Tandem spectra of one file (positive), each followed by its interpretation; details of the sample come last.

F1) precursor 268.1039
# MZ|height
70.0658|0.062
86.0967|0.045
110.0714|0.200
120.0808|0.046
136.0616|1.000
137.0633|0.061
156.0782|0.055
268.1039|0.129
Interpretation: [M+H]+ of C10H13N5O4, probably Adenosine, Nc1ncnc2c1ncn2C1OC(CO)C(O)C1O. (p = 0.88). Retention time: 1.2 min.
Peaks: 70.0658 C4H8N+; 110.0714 C5H8N3+; 136.0616 C5H6N5+ protonated adenine; 268.1039 C10H14N5O4+ precursor
Candidates for C10H13N5O4 [M+H]+, with the chance of each: Adenosine, Nc1ncnc2c1ncn2C1OC(CO)C(O)C1O: 88%; none of these: 12%

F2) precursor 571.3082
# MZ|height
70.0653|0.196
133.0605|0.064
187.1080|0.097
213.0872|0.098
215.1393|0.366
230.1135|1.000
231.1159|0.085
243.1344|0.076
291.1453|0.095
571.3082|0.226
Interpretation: Low-mass fragments fit 70.0653 C4H8N+. No formula scored well. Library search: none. Retention time: 2.1 min.

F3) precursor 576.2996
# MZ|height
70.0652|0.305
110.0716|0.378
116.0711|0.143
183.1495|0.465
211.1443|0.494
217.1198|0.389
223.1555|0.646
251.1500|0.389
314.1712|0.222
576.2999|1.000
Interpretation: Ion formula probably C23H42N7O10+. The call may need more than this one scan. (p = 0.69). Retention time: 2.4 min.
Peaks: 70.0652 C4H8N+; 110.0716 C5H8N3+; 116.0711 C5H10NO2+; 211.1443 C11H19N2O2+; 217.1198 C10H13N6+; 223.1555 C11H19N4O+; 576.2999 C23H42N7O10+ precursor

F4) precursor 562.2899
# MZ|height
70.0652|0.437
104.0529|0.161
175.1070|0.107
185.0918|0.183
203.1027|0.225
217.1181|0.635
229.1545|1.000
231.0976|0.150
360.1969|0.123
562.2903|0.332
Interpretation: Likely formula C24H43N5O8S ([M+H]+, ion C24H44N5O8S+). (p = 0.74). Retention time: 2.5 min.
Peaks: 70.0652 C4H8N+; 104.0529 C4H10NS+; 175.1070 C7H15N2O3+; 185.0918 C8H13N2O3+; 203.1027 C8H15N2O4+; 217.1181 C9H17N2O4+; 231.0976 C9H15N2O5+; 562.2903 C24H44N5O8S+ precursor

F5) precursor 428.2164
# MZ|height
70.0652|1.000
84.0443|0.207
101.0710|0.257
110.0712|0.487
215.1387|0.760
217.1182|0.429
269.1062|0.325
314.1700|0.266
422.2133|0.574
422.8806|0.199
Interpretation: Low-mass fragments fit 110.0712 C5H8N3+, 101.0710 C4H9N2O+, 84.0443 C4H6NO+, 70.0652 C4H8N+. No formula scored well. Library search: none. Retention time: 3.0 min.

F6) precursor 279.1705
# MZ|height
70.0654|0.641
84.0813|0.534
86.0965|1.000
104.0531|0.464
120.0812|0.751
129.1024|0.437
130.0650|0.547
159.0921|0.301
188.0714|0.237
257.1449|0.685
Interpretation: Likely formula C15H22N2O3 ([M+H]+, ion C15H23N2O3+). Class: Carboxylic acids and derivatives. (p = 0.85). Retention time: 3.2 min.
Peaks: 70.0654 C4H8N+; 84.0813 C5H10N+; 86.0965 C5H12N+; 129.1024 C6H13N2O+; 130.0650 C9H8N+; 159.0921 C10H11N2+

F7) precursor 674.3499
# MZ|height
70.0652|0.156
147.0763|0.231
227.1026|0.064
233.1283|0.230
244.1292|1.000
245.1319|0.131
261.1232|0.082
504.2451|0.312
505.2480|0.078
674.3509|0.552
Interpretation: Tentatively CC(N)C(=O)NC(C(=O)N1CCCC1C(=O)NC(Cc1ccc(O)cc1)C(=O)N1CCCC1C(=O)NC(CCC(N)=O)C(=O)O)C(C)C or a related isomer (C32H47N7O9, [M+H]+). (p = 0.51). Retention time: 3.4 min.
Peaks: 70.0652 C4H8N+; 147.0763 C5H11N2O3+; 227.1026 C10H15N2O4+; 233.1283 C13H17N2O2+; 244.1292 C10H18N3O4+; 261.1232 C14H17N2O3+; 504.2451 C24H34N5O7+; 674.3509 C32H48N7O9+ precursor
Candidates for C32H47N7O9 [M+H]+, with the chance of each: CC(N)C(=O)NC(C(=O)N1CCCC1C(=O)NC(Cc1ccc(O)cc1)C(=O)N1CCCC1C(=O)NC(CCC(N)=O)C(=O)O)C(C)C: 51%; none of these: 49%

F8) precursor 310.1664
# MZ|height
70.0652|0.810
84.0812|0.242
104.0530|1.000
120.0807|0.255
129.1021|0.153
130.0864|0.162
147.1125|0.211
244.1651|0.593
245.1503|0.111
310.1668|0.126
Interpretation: Low-mass fragments fit 130.0864 C6H12NO2+, 129.1021 C6H13N2O+, 84.0812 C5H10N+, 70.0652 C4H8N+. No formula scored well. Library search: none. Retention time: 3.4 min.

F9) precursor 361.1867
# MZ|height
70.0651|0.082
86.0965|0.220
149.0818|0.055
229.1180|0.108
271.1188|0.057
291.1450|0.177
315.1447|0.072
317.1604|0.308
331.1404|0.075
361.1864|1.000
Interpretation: Likely formula C18H24N4O4 ([M+H]+, ion C18H25N4O4+). (p = 0.86). Retention time: 3.8 min.
Peaks: 70.0651 C4H8N+; 86.0965 C5H12N+; 229.1180 C10H17N2O4+; 271.1188 C14H15N4O2+; 291.1450 C14H19N4O3+; 315.1447 C16H19N4O3+; 317.1604 C16H21N4O3+; 331.1404 C16H19N4O4+; 361.1864 C18H25N4O4+ precursor

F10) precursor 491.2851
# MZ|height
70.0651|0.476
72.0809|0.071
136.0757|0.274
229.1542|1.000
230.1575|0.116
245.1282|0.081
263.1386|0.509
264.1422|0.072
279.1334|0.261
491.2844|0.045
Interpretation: Likely formula C25H38N4O6 ([M+H]+, ion C25H39N4O6+). (p = 0.90). Retention time: 3.9 min.
Peaks: 70.0651 C4H8N+; 72.0809 C4H10N+; 136.0757 C8H10NO+; 245.1282 C14H17N2O2+; 263.1386 C14H19N2O3+; 279.1334 C14H19N2O4+; 491.2844 C25H39N4O6+ precursor
Candidates for C25H38N4O6 [M+H]+, with the chance of each: tyrosyl-l-valyl-l-prolyl-l-leucine, CC(C)CC(NC(=O)C1CCCN1C(=O)C(NC(=O)C(N)Cc1ccc(O)cc1)C(C)C)C(=O)O: 30%; CCC(C)C(NC(=O)C1CCCN1C(=O)C(NC(=O)C(N)Cc1ccc(O)cc1)C(C)C)C(=O)O (in silico): 5%; none of these: 65%

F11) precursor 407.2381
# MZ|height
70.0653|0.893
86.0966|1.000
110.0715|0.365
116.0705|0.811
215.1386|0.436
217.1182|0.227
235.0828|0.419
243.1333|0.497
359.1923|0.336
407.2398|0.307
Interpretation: Low-mass fragments fit 116.0705 C5H10NO2+, 110.0715 C5H8N3+, 86.0966 C5H12N+, 70.0653 C4H8N+. Formula candidates: C18H35N2O8+ (score 0.24, explains 69%). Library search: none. Retention time: 4.3 min.

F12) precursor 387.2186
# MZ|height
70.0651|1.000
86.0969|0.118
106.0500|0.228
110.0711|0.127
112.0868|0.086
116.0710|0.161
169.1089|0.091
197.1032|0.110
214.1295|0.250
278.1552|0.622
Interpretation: Low-mass fragments fit 116.0710 C5H10NO2+, 112.0868 C5H10N3+, 110.0711 C5H8N3+, 106.0500 C3H8NO3+, 86.0969 C5H12N+, 70.0651 C4H8N+. No formula scored well. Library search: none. Retention time: 4.4 min.

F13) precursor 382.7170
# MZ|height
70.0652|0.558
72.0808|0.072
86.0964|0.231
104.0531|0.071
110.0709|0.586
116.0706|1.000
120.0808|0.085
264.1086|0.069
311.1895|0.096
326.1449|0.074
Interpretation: Low-mass fragments fit 116.0706 C5H10NO2+, 110.0709 C5H8N3+, 86.0964 C5H12N+, 72.0808 C4H10N+, 70.0652 C4H8N+. No formula scored well. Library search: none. Retention time: 4.5 min.

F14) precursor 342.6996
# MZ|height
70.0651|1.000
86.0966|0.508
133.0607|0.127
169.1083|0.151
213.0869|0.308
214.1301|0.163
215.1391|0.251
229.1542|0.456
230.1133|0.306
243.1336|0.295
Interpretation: Low-mass fragments fit 86.0966 C5H12N+, 70.0651 C4H8N+. No formula scored well. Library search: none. Retention time: 4.5 min.

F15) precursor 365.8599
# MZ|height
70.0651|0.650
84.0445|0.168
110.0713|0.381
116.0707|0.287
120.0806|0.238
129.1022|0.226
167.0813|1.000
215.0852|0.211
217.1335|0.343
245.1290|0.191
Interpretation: Low-mass fragments fit 129.1022 C6H13N2O+, 116.0707 C5H10NO2+, 110.0713 C5H8N3+, 84.0445 C4H6NO+, 70.0651 C4H8N+. No formula scored well. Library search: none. Retention time: 4.8 min.

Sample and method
Instrument: impact II
Sample: run type: medium control; material: LB culture medium; medium: LB
